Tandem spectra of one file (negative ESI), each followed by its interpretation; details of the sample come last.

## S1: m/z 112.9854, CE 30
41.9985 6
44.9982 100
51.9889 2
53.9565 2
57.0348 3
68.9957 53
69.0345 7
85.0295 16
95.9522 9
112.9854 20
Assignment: Composition C2F3O2-; not identified further. Much of the strong signal is not assigned to this ion. Retention 340 s.

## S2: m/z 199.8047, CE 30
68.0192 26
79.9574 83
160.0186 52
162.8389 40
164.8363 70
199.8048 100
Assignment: Reads as inorganic or metal-containing ion. Estimated probability 0.80. Retention 340 s.

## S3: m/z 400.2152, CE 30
105.1099 1
124.0071 100 C2H6NO3S-
233.8524 1
357.2661 1
400.2148 69 precursor
Assignment: Tentative composition C20H34NO5S-. Class: Fatty Acyls. This scan alone may not settle the call. Estimated probability 0.76. Retention 341 s.

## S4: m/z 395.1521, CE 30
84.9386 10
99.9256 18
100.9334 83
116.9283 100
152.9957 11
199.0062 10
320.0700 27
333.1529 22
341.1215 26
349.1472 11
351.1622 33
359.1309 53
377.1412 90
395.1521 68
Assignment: Neutral losses: H2O to 377.1412, 2 H2O to 359.1309, CO2 to 351.1622, 3 H2O to 341.1215. Retention 342 s.

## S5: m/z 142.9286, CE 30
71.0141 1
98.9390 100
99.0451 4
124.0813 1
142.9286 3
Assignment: Reads as inorganic or metal-containing ion. Estimated probability 0.80. Retention 342 s.

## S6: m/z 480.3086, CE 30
168.0429 1
224.0688 11 C7H15NO5P-
242.0795 2
255.2317 100 C16H31O2-
256.2355 2
480.3093 9 precursor
Assignment: C23H47NO7P-; most likely C23H48NO7P as [M-H]-. No structure assigned. Estimated probability 0.99. Retention 342 s.
Ranked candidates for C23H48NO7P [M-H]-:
CCCCCCCCCCCCCCCC(=O)OCC(O)COP(=O)(O)OCCN(C)C: 0.30
something else: 0.70

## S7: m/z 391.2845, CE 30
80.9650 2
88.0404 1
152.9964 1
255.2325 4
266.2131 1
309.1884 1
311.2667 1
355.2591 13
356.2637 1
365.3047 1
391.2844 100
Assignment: Composition C24H39O4-; not identified further. This scan alone may not settle the call. Retention 342 s.

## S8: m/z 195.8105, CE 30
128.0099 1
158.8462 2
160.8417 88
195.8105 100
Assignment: Reads as inorganic or metal-containing ion. This scan alone may not settle the call. Estimated probability 0.76. Retention 343 s.

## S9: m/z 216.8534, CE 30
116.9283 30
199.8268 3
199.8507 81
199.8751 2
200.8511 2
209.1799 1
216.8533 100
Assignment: Reads as inorganic or metal-containing ion. Estimated probability 0.80. Retention 343 s.

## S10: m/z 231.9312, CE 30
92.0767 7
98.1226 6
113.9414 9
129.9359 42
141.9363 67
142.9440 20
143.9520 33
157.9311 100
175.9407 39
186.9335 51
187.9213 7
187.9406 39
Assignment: Reads as inorganic or metal-containing ion. Estimated probability 0.80. Retention 343 s.

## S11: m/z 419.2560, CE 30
61.9882 1
99.9255 1
123.0448 1
152.9957 13 C3H6O5P-
283.2637 100 C18H35O2- loss of C3H5O4P
284.2677 2
401.2700 1
Assignment: Tentatively CPA(18:0/0:0), CCCCCCCCCCCCCCCCCC(=O)OCC1COP(=O)(O)O1 or a related isomer (C21H41O6P, [M-H]-). Estimated probability 0.59. Retention 344 s.
Ranked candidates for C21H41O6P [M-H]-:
CPA(18:0/0:0), CCCCCCCCCCCCCCCCCC(=O)OCC1COP(=O)(O)O1: 0.59
something else: 0.41

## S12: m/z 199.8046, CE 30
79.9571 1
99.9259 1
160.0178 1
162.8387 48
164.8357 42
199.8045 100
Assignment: Reads as inorganic or metal-containing ion. This scan alone may not settle the call. Estimated probability 0.78. Retention 344 s.

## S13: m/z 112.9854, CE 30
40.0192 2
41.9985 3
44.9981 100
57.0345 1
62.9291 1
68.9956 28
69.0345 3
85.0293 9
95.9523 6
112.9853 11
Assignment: Composition C2F3O2-; not identified further. Much of the strong signal is not assigned to this ion. Retention 344 s.

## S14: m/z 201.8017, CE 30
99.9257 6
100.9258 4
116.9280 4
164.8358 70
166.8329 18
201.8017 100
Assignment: Reads as inorganic or metal-containing ion. Estimated probability 0.80. Retention 344 s.

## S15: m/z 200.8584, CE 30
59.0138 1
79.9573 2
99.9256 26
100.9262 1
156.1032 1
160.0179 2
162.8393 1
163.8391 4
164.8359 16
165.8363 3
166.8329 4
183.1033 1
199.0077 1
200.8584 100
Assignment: Reads as inorganic or metal-containing ion. Estimated probability 0.80. Retention 345 s.

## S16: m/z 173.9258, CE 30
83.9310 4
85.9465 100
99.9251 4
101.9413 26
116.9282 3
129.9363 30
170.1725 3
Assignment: Reads as inorganic or metal-containing ion. Estimated probability 0.80. Retention 345 s.

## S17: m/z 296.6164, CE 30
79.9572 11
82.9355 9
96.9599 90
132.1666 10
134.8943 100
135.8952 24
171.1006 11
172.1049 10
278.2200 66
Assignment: Reads as inorganic or metal-containing ion. Estimated probability 0.80. Retention 345 s.

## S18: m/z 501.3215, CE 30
455.3156 100 C29H43O4- loss of CH2O2
456.3193 5
Assignment: Tentative composition C30H45O6-. Estimated probability 0.86. Retention 346 s.

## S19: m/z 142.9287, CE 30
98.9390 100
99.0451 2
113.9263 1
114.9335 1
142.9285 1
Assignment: Reads as inorganic or metal-containing ion. Estimated probability 0.80. Retention 347 s.

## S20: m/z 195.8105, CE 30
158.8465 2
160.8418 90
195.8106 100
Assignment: Reads as inorganic or metal-containing ion. Estimated probability 0.80. Retention 348 s.

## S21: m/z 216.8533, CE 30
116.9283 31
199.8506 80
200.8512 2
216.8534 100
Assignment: Reads as inorganic or metal-containing ion. Estimated probability 0.80. Retention 348 s.

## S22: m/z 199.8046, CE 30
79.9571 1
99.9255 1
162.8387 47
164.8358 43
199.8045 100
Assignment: Reads as inorganic or metal-containing ion. This scan alone may not settle the call. Estimated probability 0.78. Retention 348 s.

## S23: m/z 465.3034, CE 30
96.9599 30 HO4S-
152.9944 1
196.0380 5
214.0480 2
255.2331 2
269.2480 100 C17H33O2- loss of C10H12O2S
270.2514 2
465.3033 25 precursor
Assignment: Tentatively cholesterol sulfate, CC(C)CCCC(C)C1CCC2C3CC=C4CC(OS(=O)(=O)O)CCC4(C)C3CCC12C or a related isomer (C27H46O4S, [M-H]-). Estimated probability 0.66. Retention 348 s.

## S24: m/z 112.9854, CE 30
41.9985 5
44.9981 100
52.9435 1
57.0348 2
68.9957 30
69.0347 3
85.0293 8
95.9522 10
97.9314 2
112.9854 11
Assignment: Composition C2F3O2-; not identified further. Much of the strong signal is not assigned to this ion. Retention 349 s.

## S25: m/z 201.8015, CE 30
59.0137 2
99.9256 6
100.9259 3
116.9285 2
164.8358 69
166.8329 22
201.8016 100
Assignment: Reads as inorganic or metal-containing ion. Estimated probability 0.80. Retention 349 s.

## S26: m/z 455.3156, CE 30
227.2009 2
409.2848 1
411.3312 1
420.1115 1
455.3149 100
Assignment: Tentative composition C29H43O4-. Another ion of the same compound would help confirm this. Retention 349 s.

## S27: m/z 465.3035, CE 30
96.9600 17 HO4S-
140.0117 1
196.0378 9
214.0476 2
269.2480 100 C17H33O2- loss of C10H12O2S
270.2508 2
465.3033 13 precursor
Assignment: Tentatively cholesterol sulfate, CC(C)CCCC(C)C1CCC2C3CC=C4CC(OS(=O)(=O)O)CCC4(C)C3CCC12C or a related isomer (C27H46O4S, [M-H]-). Estimated probability 0.66. Retention 350 s.

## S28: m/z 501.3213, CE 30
100.9339 6
116.9289 4
160.8418 7
207.2447 3
211.8642 3
315.8789 3
455.3156 100 C29H43O4- loss of CH2O2
456.3185 5
501.3156 25 precursor
Assignment: Tentative composition C30H45O6-. This scan alone may not settle the call. Estimated probability 0.84. Retention 350 s.

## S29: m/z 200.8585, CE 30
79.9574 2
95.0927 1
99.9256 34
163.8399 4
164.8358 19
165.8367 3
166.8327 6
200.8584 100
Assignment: Reads as inorganic or metal-containing ion. Estimated probability 0.80. Retention 350 s.

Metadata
Organism: Mus musculus
Mass spectrometer: Thermo Orbitrap Exploris 120
Study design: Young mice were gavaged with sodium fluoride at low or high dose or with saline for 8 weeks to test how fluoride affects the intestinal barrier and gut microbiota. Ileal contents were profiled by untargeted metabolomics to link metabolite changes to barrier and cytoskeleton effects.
Dose: 0 mg/kg
Treatment: saline control (gavage)
Extract: 80% methanol-water
Strain: C57BL/6J
Time: 8 weeks
Material: ileal contents
Study: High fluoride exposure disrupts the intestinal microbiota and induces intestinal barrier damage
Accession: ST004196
